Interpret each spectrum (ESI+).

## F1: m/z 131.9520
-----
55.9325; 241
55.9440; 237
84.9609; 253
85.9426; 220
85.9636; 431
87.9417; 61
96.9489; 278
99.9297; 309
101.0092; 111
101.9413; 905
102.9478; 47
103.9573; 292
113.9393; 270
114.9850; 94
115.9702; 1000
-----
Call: Likely inorganic or metal-containing ion. Retention 0.7 min.

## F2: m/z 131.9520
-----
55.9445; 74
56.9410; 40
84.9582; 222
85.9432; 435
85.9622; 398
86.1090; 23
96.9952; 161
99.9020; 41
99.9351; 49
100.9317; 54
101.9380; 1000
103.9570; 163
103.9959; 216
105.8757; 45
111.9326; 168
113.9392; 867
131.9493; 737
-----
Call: Likely inorganic or metal-containing ion. Retention 19.9 min.

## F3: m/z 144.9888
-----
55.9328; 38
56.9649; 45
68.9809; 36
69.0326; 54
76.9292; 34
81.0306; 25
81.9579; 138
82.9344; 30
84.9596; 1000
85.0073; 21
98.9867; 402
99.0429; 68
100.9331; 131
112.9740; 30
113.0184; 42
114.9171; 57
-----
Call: Likely inorganic or metal-containing ion. Retention 21.3 min.

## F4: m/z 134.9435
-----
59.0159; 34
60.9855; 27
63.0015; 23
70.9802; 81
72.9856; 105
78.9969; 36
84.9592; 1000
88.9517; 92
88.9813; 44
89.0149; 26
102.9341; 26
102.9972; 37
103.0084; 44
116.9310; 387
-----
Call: Likely inorganic or metal-containing ion. Retention 23.8 min.

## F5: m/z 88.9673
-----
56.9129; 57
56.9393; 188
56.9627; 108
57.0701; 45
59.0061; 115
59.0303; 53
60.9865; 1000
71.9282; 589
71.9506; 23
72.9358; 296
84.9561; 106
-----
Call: Likely inorganic or metal-containing ion. Retention 18.5 min.

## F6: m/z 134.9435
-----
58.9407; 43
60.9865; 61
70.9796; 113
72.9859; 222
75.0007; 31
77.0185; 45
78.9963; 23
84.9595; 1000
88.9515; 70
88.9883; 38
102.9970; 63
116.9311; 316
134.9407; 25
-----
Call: Likely inorganic or metal-containing ion. Retention 20.9 min.

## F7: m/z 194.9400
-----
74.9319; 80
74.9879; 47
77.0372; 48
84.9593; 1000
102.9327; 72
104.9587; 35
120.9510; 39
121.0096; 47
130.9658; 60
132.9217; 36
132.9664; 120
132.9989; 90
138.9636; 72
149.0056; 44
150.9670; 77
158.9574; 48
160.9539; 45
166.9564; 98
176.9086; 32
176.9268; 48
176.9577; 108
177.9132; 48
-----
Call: Likely inorganic or metal-containing ion. A better scan would help confirm this. Retention 19.4 min.

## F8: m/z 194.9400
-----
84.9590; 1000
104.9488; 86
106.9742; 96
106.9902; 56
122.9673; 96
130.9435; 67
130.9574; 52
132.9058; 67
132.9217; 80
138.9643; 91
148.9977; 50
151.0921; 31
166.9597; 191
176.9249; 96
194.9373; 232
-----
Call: Likely inorganic or metal-containing ion. Retention 19.9 min.

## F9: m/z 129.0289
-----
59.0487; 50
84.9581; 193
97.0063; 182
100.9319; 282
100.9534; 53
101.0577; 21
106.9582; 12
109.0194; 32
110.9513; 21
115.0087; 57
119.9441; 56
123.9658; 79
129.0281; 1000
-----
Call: Likely inorganic or metal-containing ion. Retention 6.2 min.

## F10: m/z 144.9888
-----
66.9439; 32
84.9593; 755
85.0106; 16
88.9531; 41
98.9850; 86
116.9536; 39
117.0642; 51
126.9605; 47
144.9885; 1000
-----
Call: Likely inorganic or metal-containing ion. Retention 7.6 min.

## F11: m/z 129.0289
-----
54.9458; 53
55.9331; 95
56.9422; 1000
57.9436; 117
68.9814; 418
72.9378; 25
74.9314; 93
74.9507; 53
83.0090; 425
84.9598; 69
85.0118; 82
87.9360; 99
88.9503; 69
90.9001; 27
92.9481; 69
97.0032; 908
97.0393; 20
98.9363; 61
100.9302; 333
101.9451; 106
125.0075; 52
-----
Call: Likely inorganic or metal-containing ion. A better scan would help confirm this. Retention 19.9 min.

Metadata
Organism or sample type: Mus musculus
MS platform: 6545 Q-TOF LC/MS
Material: bronchoalveolar lavage fluid
Treatment: no ARDS, untreated
Extract: chloroform-methanol-water (1:3:1)
Latitude and longitude as deposited: 40.00 N, 83.02 W
Health: healthy
Study: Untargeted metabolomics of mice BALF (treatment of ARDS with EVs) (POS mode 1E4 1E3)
